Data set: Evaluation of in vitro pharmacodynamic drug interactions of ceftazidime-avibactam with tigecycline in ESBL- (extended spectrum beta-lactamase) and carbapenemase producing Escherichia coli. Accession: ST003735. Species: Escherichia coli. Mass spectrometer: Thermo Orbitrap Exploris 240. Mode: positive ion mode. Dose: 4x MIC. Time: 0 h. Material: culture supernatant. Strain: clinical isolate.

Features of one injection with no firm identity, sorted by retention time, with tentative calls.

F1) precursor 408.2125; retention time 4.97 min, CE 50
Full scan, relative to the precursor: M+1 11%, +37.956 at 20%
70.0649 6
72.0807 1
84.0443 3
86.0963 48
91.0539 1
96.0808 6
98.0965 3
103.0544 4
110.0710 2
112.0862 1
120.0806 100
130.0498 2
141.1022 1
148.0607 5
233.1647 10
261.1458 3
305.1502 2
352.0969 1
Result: Peaks explained: 120.0806 C8H10N+, 86.0963 C5H12N+. Likely formula C20H29N3O6 ([M+H]+, ion C20H30N3O6+). Class: Polypeptides. Confidence 0.96.
Candidates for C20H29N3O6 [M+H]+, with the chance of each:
- Leu-Phe-Glu, CC(C)CC(N)C(=O)NC(Cc1ccccc1)C(=O)NC(CCC(=O)O)C(=O)O 0.28
- Ile-Phe-Glu, CCC(C)C(N)C(=O)NC(Cc1ccccc1)C(=O)NC(CCC(=O)O)C(=O)O 0.17
- none of these 0.55

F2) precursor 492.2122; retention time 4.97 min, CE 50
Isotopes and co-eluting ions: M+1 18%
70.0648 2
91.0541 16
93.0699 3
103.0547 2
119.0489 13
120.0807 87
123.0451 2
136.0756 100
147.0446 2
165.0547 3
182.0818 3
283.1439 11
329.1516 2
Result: Fragment formulas: 136.0756 C8H10NO+, 120.0807 C8H10N+. [M+H]+ of C27H29N3O6; a weak lead is Phe-Tyr-Tyr, NC(Cc1ccccc1)C(=O)NC(Cc1ccc(O)cc1)C(=O)NC(Cc1ccc(O)cc1)C(=O)O or something close to it. Class: Polypeptides. Confidence 0.53.
Candidates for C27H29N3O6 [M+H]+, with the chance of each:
- Tyr-Phe-Tyr, NC(Cc1ccc(O)cc1)C(=O)NC(Cc1ccccc1)C(=O)NC(Cc1ccc(O)cc1)C(=O)O 0.26
- Phe-Tyr-Tyr, NC(Cc1ccccc1)C(=O)NC(Cc1ccc(O)cc1)C(=O)NC(Cc1ccc(O)cc1)C(=O)O 0.19
- none of these 0.55

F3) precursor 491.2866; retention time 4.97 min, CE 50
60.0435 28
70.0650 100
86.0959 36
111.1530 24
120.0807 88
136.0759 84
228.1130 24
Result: By mass alone: 136.0759 C8H10NO+, 120.0807 C8H10N+, 86.0959 C5H12N+, 70.0650 C4H8N+. Commonly read as 136.0759 (tyrosine immonium), 120.0807 (phenylalanine immonium), 86.0959 (leucine or isoleucine immonium), though other structures fit.

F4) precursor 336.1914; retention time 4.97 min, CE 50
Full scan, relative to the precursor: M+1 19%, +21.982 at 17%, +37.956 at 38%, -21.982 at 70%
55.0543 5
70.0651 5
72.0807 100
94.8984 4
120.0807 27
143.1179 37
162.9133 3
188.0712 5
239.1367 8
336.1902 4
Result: Assigned ions: 143.1179 C7H15N2O+, 120.0807 C8H10N+, 72.0807 C4H10N+, 55.0543 C4H7+. Likely formula C17H25N3O4 ([M+H]+, ion C17H26N3O4+). Class: Polypeptides. Confidence 1.00.
Candidates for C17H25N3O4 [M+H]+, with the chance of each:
- Ala-Val-Phe, CC(N)C(=O)NC(C(=O)NC(Cc1ccccc1)C(=O)O)C(C)C 0.24
- Val-Ala-Phe, CC(NC(=O)C(N)C(C)C)C(=O)NC(Cc1ccccc1)C(=O)O 0.22
- none of these 0.54

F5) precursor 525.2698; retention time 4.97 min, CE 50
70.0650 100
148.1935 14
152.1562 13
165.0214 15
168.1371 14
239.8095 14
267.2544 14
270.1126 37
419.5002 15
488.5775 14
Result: Ion formula probably C28H37N4O6+. This scan alone may not settle the call. Confidence 0.72.

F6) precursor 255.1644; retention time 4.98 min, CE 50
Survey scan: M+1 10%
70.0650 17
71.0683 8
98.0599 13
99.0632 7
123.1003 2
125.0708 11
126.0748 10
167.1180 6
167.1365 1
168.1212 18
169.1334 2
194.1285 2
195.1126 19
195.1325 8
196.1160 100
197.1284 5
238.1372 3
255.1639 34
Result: Composition C11H20N5O2+; not identified further. What was isolated is the M+1 isotope of that ion.

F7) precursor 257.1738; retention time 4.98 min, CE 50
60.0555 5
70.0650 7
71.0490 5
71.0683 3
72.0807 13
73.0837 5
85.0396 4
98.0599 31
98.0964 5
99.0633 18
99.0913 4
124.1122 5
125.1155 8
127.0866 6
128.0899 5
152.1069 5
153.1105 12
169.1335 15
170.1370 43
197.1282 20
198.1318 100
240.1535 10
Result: By mass alone: 98.0964 C6H12N+, 72.0807 C4H10N+, 70.0650 C4H8N+. The spectrum may be mixed.

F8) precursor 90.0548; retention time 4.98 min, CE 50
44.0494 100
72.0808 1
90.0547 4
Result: Mass differences fit CH2O2 to 44.0494. Composition C3H8NO2+; not identified further. Class: Carboxylic acids and derivatives. Possibly formed in the source. Confidence 1.00.
